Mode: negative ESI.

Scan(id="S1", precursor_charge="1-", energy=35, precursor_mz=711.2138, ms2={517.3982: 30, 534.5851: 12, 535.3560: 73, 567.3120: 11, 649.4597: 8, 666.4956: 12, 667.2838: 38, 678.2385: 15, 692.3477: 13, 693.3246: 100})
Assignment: Ion formula probably C32H39O18-. Some main peaks are unassigned, so the spectrum may be mixed. Eluted at 44.3 min.

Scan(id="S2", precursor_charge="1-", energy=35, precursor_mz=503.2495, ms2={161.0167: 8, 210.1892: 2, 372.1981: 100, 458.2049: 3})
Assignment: Ion formula probably C24H39O11-. This ion alone may not settle the call. Eluted at 45.1 min.

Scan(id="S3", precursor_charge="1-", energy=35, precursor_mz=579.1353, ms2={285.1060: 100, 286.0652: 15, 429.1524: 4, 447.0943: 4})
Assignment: Ion formula probably C26H27O15-. A better scan would help confirm this. Some main peaks are unassigned, so the spectrum may be mixed. Eluted at 44.5 min.

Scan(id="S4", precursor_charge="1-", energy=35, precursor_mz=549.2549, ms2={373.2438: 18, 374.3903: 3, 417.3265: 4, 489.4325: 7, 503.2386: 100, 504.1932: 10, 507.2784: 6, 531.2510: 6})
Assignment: Ion formula probably C25H41O13-. A better scan would help confirm this. Some main peaks are unassigned, so the spectrum may be mixed. Eluted at 45.0 min.

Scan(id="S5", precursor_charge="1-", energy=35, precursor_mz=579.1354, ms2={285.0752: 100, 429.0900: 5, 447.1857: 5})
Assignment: Ion formula probably C26H27O15-. A better scan would help confirm this. Eluted at 44.4 min.

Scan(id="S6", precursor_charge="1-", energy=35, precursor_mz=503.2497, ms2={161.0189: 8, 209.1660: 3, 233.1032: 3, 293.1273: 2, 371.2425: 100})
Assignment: Ion formula probably C24H39O11-. This ion alone may not settle the call. Eluted at 45.0 min.
Peak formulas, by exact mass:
371.2425: C20H35O6-

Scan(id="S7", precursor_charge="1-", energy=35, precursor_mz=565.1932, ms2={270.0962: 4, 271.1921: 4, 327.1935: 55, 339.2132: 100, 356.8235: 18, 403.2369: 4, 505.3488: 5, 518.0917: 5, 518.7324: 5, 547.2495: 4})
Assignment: Ion formula probably C27H33O13-. Eluted at 44.2 min.

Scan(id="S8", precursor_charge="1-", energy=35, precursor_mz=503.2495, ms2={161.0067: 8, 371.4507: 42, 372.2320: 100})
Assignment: Likely formula C24H40O11 ([M-H]-, ion C24H39O11-). This ion alone may not settle the call. Eluted at 45.1 min.
Peak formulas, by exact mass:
372.2320: C23H32O4-•

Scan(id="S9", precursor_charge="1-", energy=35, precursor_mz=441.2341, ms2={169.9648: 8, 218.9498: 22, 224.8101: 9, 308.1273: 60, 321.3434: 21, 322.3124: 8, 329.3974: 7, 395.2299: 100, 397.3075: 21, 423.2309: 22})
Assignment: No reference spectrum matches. Ranked ion formulas (unconfirmed): C19H37O11- 0.34. Losses from the precursor: CH2O2 to 395.2299. Eluted at 44.8 min.

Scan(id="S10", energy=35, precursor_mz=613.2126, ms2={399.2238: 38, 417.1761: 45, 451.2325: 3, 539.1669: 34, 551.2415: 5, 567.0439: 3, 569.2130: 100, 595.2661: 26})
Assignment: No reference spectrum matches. Ranked ion formulas (unconfirmed): C33H33N4O6S- 0.15. Eluted at 44.1 min.

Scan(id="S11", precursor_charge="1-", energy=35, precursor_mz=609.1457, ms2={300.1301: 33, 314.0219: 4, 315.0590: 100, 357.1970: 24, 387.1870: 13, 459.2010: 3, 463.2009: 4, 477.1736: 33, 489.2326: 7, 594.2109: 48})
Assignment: Ion formula probably C27H29O16-. A better scan would help confirm this. Eluted at 44.5 min.

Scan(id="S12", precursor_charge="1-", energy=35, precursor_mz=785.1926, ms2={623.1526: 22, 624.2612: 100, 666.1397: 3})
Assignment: Ion formula probably C37H37O19-. A better scan would help confirm this. Some main peaks are unassigned, so the spectrum may be mixed. Eluted at 45.0 min.

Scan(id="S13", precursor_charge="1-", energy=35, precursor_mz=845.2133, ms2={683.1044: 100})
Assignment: Ion formula probably C39H41O21-. A better scan would help confirm this. Eluted at 45.2 min.

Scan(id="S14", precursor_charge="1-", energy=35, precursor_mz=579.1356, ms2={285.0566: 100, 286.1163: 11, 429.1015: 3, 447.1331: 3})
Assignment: Ion formula probably C26H27O15-. Eluted at 44.4 min.

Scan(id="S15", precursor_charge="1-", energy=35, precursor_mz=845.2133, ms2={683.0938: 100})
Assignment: Ion formula probably C39H41O21-. A better scan would help confirm this. Eluted at 45.3 min.

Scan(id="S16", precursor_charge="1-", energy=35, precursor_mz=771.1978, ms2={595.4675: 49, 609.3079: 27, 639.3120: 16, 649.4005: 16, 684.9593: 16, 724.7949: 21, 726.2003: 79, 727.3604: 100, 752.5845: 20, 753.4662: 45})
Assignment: Ion formula probably C33H39O21-. Some main peaks are unassigned, so the spectrum may be mixed. Eluted at 44.7 min.

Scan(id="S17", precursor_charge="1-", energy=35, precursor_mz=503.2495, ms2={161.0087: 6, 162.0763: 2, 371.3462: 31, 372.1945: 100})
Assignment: Ion formula probably C24H39O11-. This ion alone may not settle the call. Eluted at 45.1 min.
Peak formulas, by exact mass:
161.0087: C5H5O6-
372.1945: C22H28O5-•

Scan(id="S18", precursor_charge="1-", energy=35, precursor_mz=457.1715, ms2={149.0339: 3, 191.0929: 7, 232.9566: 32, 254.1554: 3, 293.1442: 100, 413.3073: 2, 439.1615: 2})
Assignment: Ion formula probably C21H29O11-. Eluted at 45.2 min.

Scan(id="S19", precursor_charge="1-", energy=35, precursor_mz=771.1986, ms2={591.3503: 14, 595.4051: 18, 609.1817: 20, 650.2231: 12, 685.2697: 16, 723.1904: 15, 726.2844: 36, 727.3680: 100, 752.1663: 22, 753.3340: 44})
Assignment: Ion formula probably C33H39O21-. A better scan would help confirm this. Some main peaks are unassigned, so the spectrum may be mixed. Eluted at 44.7 min.

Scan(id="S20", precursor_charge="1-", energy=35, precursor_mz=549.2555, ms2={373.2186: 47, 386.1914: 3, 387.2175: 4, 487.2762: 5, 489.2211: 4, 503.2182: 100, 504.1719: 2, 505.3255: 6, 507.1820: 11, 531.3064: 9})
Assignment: Ion formula probably C25H41O13-. A better scan would help confirm this. Eluted at 44.9 min.

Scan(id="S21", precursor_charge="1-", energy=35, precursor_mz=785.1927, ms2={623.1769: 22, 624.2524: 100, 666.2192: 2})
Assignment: Ion formula probably C37H37O19-. A better scan would help confirm this. Some main peaks are unassigned, so the spectrum may be mixed. Eluted at 44.9 min.

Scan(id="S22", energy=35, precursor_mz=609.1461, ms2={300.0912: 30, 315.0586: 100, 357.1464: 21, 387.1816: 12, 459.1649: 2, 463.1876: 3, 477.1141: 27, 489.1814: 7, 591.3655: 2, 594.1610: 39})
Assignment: Ion formula probably C27H29O16-. A better scan would help confirm this. Eluted at 44.6 min.

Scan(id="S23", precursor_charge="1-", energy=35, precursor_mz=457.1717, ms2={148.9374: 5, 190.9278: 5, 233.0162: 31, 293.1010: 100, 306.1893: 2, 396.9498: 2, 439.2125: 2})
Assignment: Ion formula probably C21H29O11-. Eluted at 45.2 min.

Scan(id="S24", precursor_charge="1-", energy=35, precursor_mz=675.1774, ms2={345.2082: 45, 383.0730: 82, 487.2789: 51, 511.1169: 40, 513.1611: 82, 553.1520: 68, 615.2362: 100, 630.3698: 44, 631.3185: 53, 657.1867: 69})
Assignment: Ion formula probably C28H35O19-. Some main peaks are unassigned, so the spectrum may be mixed. Eluted at 44.7 min.

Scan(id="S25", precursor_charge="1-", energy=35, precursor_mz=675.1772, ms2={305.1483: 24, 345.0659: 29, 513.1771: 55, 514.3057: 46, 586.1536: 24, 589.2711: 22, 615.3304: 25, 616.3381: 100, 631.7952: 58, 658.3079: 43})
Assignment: Ion formula probably C28H35O19-. Some main peaks are unassigned, so the spectrum may be mixed. Eluted at 44.8 min.

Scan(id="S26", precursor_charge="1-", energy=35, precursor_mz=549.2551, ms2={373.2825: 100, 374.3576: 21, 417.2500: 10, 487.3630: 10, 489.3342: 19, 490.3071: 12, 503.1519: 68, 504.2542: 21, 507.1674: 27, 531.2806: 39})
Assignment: Ion formula probably C25H41O13-. A better scan would help confirm this. Some main peaks are unassigned, so the spectrum may be mixed. Eluted at 45.0 min.

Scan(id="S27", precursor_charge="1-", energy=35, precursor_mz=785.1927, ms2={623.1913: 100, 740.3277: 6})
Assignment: Ion formula probably C37H37O19-. A better scan would help confirm this. Eluted at 44.8 min.

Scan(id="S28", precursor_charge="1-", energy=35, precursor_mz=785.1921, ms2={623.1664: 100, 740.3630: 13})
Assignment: The ion is C37H37O19-. A better scan would help confirm this. Eluted at 44.8 min.

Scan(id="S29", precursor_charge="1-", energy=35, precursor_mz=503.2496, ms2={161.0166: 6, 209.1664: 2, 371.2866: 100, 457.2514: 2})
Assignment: Ion formula probably C24H39O11-. This ion alone may not settle the call. Some main peaks are unassigned, so the spectrum may be mixed. Eluted at 45.0 min.

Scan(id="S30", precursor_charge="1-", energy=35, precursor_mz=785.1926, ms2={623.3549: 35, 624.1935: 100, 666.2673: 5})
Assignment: Ion formula probably C37H37O19-. A better scan would help confirm this. Some main peaks are unassigned, so the spectrum may be mixed. Eluted at 44.9 min.

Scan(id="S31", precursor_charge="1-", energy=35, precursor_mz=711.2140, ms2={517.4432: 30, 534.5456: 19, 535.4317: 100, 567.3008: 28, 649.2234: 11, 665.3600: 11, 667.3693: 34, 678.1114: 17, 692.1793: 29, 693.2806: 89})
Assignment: Ion formula probably C32H39O18-. Some main peaks are unassigned, so the spectrum may be mixed. Eluted at 44.4 min.

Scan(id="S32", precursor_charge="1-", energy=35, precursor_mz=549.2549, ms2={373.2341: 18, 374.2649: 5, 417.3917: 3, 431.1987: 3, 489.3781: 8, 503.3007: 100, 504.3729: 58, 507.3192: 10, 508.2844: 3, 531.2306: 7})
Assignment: Ion formula probably C25H41O13-. A better scan would help confirm this. Some main peaks are unassigned, so the spectrum may be mixed. Eluted at 45.0 min.

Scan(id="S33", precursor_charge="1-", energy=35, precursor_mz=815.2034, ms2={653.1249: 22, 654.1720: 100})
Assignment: Ion formula probably C38H39O20-. A better scan would help confirm this. Eluted at 44.9 min.
Peak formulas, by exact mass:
654.1720: C36H30O12-•

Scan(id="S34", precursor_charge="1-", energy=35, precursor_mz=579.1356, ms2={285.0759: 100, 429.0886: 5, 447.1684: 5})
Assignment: Ion formula probably C26H27O15-. Eluted at 44.4 min.
Peak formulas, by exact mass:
285.0759: C16H13O5-
429.0886: C14H21O15-

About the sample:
Listed for the study as a whole: Petroselinum crispum, blank sample
Mass spectrometer: LTQ-FT (Thermo Fisher Scientific)
Sample: treatment: greenhouse grown; cultivar: Paramount; organism: Petroselinum crispum
Study: LC-MS analysis of parsley
Repository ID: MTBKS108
